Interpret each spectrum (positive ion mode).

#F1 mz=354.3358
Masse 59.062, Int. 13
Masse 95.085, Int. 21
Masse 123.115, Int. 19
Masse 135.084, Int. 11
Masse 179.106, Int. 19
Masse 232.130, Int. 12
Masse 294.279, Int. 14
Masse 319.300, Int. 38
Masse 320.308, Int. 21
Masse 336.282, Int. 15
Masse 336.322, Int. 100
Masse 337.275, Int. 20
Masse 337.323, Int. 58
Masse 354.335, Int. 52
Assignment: C22H44NO2+; most likely C22H43NO2 as [M+H]+. No structure assigned. Eluted at 1.8 min.

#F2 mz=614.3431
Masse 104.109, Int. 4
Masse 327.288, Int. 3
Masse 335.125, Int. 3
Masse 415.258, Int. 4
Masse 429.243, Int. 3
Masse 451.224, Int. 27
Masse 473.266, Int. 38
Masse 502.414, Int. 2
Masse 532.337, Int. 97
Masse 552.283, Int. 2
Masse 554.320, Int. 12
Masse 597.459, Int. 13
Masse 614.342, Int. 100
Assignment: Candidate ion formulas, none certain: C31H53NO9P+, score 0.21. Precursor loses C2H4O2 to 554.320. Eluted at 2.0 min.

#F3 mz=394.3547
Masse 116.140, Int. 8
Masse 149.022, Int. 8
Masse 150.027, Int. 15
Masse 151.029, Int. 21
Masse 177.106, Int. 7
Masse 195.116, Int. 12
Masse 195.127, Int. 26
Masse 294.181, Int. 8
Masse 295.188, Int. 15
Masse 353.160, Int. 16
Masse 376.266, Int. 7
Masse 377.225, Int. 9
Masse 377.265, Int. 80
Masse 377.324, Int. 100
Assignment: Best ion formula, uncertain: C21H48NO5+. This scan alone may not settle the call. Eluted at 2.2 min.

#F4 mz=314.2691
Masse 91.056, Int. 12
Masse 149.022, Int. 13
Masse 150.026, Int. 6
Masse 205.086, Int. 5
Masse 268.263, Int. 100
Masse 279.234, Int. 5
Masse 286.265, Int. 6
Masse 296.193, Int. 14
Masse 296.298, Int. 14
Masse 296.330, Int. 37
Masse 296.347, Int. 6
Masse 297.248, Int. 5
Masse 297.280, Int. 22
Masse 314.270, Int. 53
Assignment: Best ion formula, uncertain: C18H36NO3+. This spectrum alone may not be enough to confirm it. Eluted at 2.3 min.

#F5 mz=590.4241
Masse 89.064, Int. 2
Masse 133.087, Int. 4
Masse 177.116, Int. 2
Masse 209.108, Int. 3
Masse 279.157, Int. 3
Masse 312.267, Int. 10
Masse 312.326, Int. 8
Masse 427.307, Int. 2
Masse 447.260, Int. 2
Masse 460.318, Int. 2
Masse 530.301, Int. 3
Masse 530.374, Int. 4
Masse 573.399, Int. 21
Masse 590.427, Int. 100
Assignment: Precursor loses NH3 to 573.399. Fragments with one fitting formula: 133.087 C6H13O3+. Eluted at 2.3 min.

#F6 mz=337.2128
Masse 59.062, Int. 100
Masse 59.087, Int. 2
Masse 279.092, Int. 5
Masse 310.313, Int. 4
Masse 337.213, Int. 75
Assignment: Best ion formula, uncertain: C18H29N2O4+. Another ion of the same compound would help confirm this. Some main peaks are unassigned, so the spectrum may be mixed. Eluted at 2.4 min.

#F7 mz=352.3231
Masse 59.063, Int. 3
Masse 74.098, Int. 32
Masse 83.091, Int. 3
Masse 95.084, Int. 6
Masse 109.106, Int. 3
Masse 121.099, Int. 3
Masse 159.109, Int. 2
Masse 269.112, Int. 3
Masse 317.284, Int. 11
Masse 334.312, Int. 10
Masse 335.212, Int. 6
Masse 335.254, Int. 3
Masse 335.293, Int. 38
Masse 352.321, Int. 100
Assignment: The ion is C22H42NO2+. This scan alone may not settle the call. Eluted at 2.4 min.
Peak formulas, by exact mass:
317.284 = C22H37O+
334.312 = C22H40NO+
335.293 = C22H39O2+
352.321 = C22H42NO2+ (precursor)

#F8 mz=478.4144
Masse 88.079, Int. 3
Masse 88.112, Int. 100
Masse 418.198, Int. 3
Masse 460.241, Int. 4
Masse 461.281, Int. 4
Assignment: Candidate ion formulas, none certain: C32H52N3+, score 0.12. Fragments with one fitting formula: 88.112 C5H14N+. Eluted at 2.4 min.

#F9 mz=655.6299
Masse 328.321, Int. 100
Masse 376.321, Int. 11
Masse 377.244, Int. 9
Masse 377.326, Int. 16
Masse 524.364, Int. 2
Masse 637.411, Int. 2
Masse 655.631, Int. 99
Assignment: The ion at 328.321 would be the monomer if this is a proton-bound dimer. Candidate ion formulas, none certain: C40H83N2O4+, score 0.09. Eluted at 2.4 min.

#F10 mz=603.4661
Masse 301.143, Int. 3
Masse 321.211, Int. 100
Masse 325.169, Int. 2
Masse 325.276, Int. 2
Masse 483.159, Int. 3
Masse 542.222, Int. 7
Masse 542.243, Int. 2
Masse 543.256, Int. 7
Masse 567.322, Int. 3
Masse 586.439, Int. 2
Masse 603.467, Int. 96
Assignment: Candidate ion formulas, none certain: C35H63N4O2S+, score 0.08. Eluted at 2.5 min.

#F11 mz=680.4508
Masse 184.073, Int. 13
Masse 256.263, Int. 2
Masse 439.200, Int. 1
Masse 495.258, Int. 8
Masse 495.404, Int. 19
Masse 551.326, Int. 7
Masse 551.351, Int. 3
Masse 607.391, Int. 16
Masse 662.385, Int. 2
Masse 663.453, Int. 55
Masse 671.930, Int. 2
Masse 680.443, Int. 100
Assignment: Candidate ion formulas, none certain: C41H62NO7+, score 0.17. Eluted at 2.6 min.

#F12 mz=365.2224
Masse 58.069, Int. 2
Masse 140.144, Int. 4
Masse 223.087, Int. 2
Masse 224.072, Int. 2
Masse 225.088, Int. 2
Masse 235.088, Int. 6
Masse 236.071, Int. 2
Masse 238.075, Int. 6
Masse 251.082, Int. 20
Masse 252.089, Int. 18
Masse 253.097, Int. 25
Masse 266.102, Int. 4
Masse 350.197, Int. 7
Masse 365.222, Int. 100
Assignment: [M+H]+ of C23H28N2O2; best candidate, uncertain: 1-(methylamino)-4-(octylamino)anthracene-9,10-dione, CCCCCCCCNc1ccc(NC)c2c1C(=O)c1ccccc1C2=O. Likely class: Anthracenes. Eluted at 2.7 min.
Peak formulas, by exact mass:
140.144 = C9H18N+
223.087 = C14H11N2O+
224.072 = C14H10NO2+
236.071 = C15H10NO2+
238.075 = C14H10N2O2+•
251.082 = C15H11N2O2+
252.089 = C15H12N2O2+•
253.097 = C15H13N2O2+
350.197 = C22H26N2O2+•
365.222 = C23H29N2O2+ (precursor)
Chance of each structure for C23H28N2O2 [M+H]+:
1-(methylamino)-4-(octylamino)anthracene-9,10-dione, CCCCCCCCNc1ccc(NC)c2c1C(=O)c1ccccc1C2=O (53%)
1-(2-ethylhexylamino)-4-(methylamino)anthracene-9,10-dione, CCCCC(CC)CNc1ccc(NC)c2c1C(=O)c1ccccc1C2=O (6%)
other (41%)

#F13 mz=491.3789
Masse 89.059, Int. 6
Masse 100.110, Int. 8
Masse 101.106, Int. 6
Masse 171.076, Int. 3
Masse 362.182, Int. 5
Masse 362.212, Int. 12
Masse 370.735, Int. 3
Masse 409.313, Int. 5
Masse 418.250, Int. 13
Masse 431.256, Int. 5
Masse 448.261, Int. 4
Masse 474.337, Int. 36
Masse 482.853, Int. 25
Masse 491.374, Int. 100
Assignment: Fragments with one fitting formula: 171.076 C7H11N2O3+, 101.106 C5H13N2+, 89.059 C4H9O2+. Eluted at 2.9 min.

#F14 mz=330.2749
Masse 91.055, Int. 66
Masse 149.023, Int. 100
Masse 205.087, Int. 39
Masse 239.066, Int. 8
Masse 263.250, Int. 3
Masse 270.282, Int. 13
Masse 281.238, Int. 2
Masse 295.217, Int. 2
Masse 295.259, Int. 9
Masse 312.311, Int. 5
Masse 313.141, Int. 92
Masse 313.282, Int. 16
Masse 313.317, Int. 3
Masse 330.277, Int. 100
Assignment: The ion is C20H37NNaO+. Another ion of the same compound would help confirm this. Eluted at 3.0 min.

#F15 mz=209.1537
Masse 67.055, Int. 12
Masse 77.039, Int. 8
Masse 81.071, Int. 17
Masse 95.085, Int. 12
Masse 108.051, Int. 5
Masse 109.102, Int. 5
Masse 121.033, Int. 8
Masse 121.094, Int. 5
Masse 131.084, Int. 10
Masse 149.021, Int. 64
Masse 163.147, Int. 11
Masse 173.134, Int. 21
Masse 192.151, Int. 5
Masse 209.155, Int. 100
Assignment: The ion is C13H21O2+. Eluted at 3.0 min.

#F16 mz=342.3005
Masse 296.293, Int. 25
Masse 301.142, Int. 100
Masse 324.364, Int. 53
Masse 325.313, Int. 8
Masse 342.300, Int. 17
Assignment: Best ion formula, uncertain: C20H40NO3+. This spectrum alone may not be enough to confirm it. Eluted at 3.1 min.

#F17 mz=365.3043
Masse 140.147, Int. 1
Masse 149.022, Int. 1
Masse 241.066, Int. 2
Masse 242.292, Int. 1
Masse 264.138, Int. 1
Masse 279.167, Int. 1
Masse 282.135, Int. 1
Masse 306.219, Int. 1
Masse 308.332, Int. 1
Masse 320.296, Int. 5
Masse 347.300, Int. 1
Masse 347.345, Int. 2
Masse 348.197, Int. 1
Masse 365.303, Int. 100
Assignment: No annotation. Eluted at 3.5 min.

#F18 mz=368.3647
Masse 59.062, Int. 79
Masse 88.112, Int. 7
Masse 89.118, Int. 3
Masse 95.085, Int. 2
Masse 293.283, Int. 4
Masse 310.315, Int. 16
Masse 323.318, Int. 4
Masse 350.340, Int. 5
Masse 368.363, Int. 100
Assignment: Best ion formula, uncertain: C22H46N3O+. Another ion of the same compound would help confirm this. Eluted at 3.6 min.

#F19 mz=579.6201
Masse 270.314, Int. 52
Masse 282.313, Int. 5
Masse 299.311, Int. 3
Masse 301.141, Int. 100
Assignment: Best ion formula, uncertain: C38H79N2O+. Some main peaks are unassigned, so the spectrum may be mixed. Eluted at 3.6 min.

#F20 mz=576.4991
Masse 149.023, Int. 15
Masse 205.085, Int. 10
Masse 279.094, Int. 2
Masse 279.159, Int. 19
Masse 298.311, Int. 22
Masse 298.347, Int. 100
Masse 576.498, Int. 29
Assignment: Best ion formula, uncertain: C36H66NO4+. This scan alone may not settle the call. Eluted at 3.7 min.
Peak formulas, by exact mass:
149.023 = C8H5O3+
205.085 = C12H13O3+
279.159 = C16H23O4+
298.311 = C19H40NO+
298.347 = C20H44N+
576.498 = C36H66NO4+ (precursor)

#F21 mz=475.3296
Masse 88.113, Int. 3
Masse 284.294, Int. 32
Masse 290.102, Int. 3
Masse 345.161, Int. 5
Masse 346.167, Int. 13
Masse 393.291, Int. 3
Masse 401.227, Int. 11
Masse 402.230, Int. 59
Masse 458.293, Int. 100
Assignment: Candidate ion formulas, none certain: C31H43N2O2+, score 0.09. Eluted at 3.8 min.

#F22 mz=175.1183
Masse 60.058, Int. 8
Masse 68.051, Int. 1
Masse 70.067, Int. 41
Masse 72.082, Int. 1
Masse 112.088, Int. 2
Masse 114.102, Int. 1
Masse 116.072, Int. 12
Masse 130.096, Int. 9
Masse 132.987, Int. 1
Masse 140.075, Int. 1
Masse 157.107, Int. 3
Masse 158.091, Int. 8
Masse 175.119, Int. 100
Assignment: The ion is C6H15N4O2+. This scan alone may not settle the call. Eluted at 4.3 min.

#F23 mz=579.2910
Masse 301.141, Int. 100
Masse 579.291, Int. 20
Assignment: Best ion formula, uncertain: C32H44NaO8+. This scan alone may not settle the call. Eluted at 4.4 min.

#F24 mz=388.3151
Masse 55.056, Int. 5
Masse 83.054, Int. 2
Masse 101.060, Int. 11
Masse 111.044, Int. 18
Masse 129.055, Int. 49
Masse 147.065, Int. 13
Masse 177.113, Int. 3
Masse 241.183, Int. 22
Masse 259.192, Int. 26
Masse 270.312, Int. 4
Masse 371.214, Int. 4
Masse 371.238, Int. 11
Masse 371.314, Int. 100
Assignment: Best ion formula, uncertain: C23H43NNaO2+. Another ion of the same compound would help confirm this. Eluted at 4.4 min.
Peak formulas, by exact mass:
101.060 = C5H9O2+
111.044 = C6H7O2+

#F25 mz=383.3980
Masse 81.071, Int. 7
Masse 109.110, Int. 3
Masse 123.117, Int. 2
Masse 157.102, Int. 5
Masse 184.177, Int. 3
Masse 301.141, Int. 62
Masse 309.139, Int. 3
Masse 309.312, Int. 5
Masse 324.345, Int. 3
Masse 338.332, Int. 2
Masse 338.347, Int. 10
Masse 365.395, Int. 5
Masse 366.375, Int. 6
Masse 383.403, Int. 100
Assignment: Fragments with one fitting formula: 157.102 C12H13+, 81.071 C6H9+. Eluted at 4.5 min.

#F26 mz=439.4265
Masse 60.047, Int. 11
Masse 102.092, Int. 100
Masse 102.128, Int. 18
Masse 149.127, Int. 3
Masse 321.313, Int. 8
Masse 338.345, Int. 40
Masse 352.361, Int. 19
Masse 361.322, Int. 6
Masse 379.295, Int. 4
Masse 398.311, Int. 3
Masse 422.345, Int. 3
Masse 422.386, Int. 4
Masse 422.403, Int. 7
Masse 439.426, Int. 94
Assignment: Fragments with one fitting formula: 102.128 C6H16N+, 102.092 C5H12NO+. Eluted at 4.5 min.

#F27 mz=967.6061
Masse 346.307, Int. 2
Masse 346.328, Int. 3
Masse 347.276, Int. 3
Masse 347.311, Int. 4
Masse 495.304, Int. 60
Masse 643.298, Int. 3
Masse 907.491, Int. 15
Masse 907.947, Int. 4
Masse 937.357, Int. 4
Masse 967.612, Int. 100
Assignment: Best ion formula, uncertain: C58H90NaO6P2+. Likely class: Benzene and substituted derivatives. Another ion of the same compound would help confirm this. Eluted at 4.7 min.

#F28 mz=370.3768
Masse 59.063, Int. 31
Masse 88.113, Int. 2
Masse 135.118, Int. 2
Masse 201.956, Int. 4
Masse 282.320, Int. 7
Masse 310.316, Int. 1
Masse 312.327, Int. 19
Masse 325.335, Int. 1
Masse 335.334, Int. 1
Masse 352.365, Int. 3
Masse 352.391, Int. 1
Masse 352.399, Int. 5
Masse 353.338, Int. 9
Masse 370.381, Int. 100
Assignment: Fragments with one fitting formula: 135.118 C10H15+, 88.113 C5H14N+. Eluted at 4.7 min.

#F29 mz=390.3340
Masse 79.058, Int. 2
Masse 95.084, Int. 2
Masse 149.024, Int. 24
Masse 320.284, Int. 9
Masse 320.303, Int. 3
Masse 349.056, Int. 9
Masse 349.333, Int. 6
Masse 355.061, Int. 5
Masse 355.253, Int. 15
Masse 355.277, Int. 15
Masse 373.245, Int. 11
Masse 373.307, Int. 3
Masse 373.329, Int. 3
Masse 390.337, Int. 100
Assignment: Best ion formula, uncertain: C25H44NO2+. This scan alone may not settle the call. Eluted at 4.9 min.

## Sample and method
Source: Mus musculus
Strain: C57BL/6
Material: dorsal root ganglia
Time: 24 weeks of age
Treatment: high-fat diet
Project: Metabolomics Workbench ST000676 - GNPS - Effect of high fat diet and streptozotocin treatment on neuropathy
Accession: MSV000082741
